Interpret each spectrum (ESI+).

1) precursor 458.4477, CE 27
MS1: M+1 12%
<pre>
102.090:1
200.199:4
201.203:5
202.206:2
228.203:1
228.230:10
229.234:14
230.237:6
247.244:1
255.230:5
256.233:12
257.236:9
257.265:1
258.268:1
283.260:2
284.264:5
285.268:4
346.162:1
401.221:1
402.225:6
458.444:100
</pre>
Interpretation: Ion formula probably C28H58NO3+. The selected precursor is its M+2 isotope peak. Retention 428 s.

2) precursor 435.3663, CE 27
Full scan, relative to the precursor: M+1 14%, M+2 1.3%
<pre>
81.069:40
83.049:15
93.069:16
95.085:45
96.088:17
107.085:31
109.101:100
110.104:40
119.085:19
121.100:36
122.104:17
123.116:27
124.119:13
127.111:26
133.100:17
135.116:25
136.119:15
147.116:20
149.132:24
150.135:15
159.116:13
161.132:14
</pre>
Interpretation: Ion C27H48NO3+, likely [M+NH4]+ of C27H44O3; structure open. The selected precursor is its M+1 isotope peak. Confidence 0.88. Retention 428 s.

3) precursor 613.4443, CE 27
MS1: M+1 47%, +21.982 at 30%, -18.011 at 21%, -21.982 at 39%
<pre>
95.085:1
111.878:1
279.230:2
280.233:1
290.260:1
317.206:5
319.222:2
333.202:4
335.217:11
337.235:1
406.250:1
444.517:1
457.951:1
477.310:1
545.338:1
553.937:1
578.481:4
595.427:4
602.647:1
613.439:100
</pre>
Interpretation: Ion formula probably C36H62NaO6+. Confidence 0.50. Retention 428 s.
Fragment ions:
- 95.085 C7H11+
- 279.230 C18H31O2+
- 317.206 C18H30NaO3+
- 319.222 C18H32NaO3+
- 333.202 C18H30NaO4+
- 335.217 C18H32NaO4+
- 337.235 C20H33O4+
- 595.427 C36H60NaO5+ (loss of H2O)
- 613.439 C36H62NaO6+ (precursor)

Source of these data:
Species: Helicoverpa armigera
Acquired on: Thermo Fusion Tribrid Orbitrap
Treatment: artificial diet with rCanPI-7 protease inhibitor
Medium: artificial diet
Time: late response (48 h)
Material: whole larvae
Method: positive mode
This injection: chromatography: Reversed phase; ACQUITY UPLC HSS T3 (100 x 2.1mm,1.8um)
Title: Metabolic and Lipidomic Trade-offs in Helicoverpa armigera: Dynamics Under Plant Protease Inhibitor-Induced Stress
